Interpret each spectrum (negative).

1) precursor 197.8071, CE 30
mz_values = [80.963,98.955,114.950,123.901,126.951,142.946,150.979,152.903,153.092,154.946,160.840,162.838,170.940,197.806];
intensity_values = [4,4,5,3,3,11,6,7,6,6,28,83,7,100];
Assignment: Reads as inorganic or metal-containing ion. Retention time: 7.6 min.

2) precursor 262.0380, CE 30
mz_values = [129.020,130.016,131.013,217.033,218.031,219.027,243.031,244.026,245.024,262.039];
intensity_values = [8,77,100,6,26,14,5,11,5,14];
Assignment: Reads as metal adduct ion. Retention time: 7.6 min.

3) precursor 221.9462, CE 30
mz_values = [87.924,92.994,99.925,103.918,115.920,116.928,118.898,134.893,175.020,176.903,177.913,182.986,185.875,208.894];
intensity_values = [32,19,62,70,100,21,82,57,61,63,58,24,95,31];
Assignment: Reads as inorganic or metal-containing ion. Retention time: 7.6 min.

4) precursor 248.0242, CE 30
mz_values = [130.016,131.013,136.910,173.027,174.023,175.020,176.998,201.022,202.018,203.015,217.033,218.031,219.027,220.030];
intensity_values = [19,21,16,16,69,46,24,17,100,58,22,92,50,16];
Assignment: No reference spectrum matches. No confident formula. Losses from the precursor: CH2O2 to 202.018, C2H2O3 to 174.023. Retention time: 7.6 min.

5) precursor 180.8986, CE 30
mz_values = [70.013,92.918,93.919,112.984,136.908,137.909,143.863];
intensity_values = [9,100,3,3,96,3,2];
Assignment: Reads as inorganic or metal-containing ion. Retention time: 7.6 min.

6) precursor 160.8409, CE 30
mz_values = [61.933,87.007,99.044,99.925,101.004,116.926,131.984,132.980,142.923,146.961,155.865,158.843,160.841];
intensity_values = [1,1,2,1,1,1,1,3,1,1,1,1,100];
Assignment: Reads as inorganic or metal-containing ion. Retention time: 7.6 min.

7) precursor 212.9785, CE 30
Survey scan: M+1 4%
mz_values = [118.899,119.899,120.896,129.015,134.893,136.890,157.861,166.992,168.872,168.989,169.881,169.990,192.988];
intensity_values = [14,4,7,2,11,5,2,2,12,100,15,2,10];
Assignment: Reads as inorganic or metal-containing ion. Retention time: 7.7 min.

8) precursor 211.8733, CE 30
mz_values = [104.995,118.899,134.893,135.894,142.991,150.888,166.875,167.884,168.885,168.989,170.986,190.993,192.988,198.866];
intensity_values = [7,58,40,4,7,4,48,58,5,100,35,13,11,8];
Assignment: Reads as inorganic or metal-containing ion. Retention time: 7.7 min.

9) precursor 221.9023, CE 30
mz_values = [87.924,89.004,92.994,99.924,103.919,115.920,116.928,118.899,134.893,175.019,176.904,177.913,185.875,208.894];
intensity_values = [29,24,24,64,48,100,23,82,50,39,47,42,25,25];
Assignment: Reads as inorganic or metal-containing ion. Retention time: 7.7 min.

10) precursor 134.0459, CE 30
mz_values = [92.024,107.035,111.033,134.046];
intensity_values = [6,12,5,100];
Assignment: The ion is C4H8NO4-. Possibly formed in the source. Retention time: 7.7 min.

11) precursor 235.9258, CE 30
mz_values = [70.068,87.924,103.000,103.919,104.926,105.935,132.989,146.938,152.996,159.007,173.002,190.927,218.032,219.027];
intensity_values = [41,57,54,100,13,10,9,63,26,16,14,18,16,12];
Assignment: Reads as inorganic or metal-containing ion. Retention time: 7.7 min.

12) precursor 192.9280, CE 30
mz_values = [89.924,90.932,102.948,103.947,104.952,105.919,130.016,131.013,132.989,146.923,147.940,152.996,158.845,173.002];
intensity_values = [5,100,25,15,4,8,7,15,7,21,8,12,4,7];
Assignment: Reads as inorganic or metal-containing ion. Retention time: 7.8 min.

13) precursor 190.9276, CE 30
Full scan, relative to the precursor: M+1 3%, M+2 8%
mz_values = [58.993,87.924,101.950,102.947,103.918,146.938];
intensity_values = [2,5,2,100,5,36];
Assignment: Reads as inorganic or metal-containing ion. Retention time: 7.8 min.

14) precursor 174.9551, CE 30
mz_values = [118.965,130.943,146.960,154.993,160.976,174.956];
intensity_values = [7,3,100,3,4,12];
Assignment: Probably not a sample metabolite as such: calcium adduct ion, CaC3H3O6-. This scan alone may not settle the call. Retention time: 7.8 min.

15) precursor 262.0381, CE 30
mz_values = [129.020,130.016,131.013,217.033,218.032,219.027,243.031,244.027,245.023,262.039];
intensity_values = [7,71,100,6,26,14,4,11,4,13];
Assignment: Reads as metal adduct ion. Retention time: 7.8 min.

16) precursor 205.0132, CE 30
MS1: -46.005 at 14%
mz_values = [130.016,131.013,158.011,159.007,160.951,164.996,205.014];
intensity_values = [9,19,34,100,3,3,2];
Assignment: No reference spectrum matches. Candidate ion formulas, none certain: C5H6ClN4O3- 0.82. Losses from the precursor: CH2O2 to 159.007, C2H2O3 to 131.013. Retention time: 7.8 min.

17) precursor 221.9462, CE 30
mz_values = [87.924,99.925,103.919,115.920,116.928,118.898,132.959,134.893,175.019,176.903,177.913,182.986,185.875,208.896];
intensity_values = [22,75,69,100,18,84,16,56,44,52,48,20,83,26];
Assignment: Reads as inorganic or metal-containing ion. Retention time: 7.8 min.

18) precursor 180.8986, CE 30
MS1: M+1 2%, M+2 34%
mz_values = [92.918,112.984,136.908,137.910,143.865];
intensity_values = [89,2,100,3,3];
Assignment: Reads as inorganic or metal-containing ion. Retention time: 7.8 min.

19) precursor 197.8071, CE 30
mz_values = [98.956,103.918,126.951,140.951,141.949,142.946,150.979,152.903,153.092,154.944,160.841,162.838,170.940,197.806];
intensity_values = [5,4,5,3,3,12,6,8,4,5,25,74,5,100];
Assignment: Reads as inorganic or metal-containing ion. Retention time: 7.8 min.

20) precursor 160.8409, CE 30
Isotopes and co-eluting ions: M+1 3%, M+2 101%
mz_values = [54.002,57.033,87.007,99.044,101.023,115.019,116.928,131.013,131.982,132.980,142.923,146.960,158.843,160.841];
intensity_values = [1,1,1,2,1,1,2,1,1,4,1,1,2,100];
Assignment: Reads as inorganic or metal-containing ion. This scan alone may not settle the call. Retention time: 7.8 min.

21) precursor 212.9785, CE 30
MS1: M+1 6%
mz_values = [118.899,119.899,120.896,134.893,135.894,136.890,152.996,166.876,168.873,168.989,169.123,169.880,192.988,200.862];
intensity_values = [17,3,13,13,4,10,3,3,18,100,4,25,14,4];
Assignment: Reads as inorganic or metal-containing ion. Retention time: 7.8 min.

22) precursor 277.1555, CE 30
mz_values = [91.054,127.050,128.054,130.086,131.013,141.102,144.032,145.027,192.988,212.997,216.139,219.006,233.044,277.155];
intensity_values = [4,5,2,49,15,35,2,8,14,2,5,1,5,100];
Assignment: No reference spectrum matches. Candidate ion formulas, none certain: C15H21N2O3- 0.83. Top candidate: [M-H]- of C15H22N2O3. Assuming C15H21N2O3-: assigned ions: 216.139 C14H18NO-, 141.102 C7H13N2O-, 130.086 C6H12NO2-, 127.050 C5H7N2O2-, 91.054 C7H7-. Retention time: 7.8 min.

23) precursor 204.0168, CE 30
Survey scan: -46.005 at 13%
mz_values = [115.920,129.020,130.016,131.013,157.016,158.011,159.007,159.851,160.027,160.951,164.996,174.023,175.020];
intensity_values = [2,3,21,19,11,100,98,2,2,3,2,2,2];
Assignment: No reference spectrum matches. No confident formula. Losses from the precursor: CH2O2 to 158.011, C2H2O3 to 130.016. Retention time: 7.8 min.

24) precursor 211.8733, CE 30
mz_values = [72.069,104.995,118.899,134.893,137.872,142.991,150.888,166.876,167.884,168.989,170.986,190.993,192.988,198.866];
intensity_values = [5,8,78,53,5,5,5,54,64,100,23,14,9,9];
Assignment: Reads as inorganic or metal-containing ion. Retention time: 7.9 min.

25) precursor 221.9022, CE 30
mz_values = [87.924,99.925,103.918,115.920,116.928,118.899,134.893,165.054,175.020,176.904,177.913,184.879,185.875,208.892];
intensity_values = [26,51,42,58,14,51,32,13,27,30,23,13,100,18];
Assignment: Reads as inorganic or metal-containing ion. Retention time: 7.9 min.

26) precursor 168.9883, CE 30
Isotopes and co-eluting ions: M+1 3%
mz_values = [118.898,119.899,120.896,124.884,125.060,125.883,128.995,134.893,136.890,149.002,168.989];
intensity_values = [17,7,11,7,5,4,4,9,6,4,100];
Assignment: Reads as inorganic or metal-containing ion. Retention time: 7.9 min.

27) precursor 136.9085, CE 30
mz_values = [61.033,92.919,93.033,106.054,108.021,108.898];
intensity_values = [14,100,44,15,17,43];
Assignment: Reads as inorganic or metal-containing ion. Retention time: 7.9 min.

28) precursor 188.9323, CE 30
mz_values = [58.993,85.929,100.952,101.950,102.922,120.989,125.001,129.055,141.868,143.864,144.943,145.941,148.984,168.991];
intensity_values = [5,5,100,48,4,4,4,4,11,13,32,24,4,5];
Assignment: Reads as inorganic or metal-containing ion. Retention time: 7.9 min.

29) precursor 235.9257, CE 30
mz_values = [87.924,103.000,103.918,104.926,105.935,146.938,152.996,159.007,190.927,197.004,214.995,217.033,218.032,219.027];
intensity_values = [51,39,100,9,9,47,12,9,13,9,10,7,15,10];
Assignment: Reads as inorganic or metal-containing ion. Retention time: 7.9 min.

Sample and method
Organism or sample type: Homo sapiens
MS platform: Agilent 6545 QTOF
Study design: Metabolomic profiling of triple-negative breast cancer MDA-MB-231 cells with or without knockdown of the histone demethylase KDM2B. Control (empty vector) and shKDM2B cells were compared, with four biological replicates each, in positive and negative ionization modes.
Sample: strain: MDA-MB-231; extract: 80% methanol; genotype: control (empty vector); material: breast cancer cells; chromatography: Reversed phase; Agilent InfityLab Poroshell 120 SB-C18 (100 x 2.1mm, 2.7um)
Title: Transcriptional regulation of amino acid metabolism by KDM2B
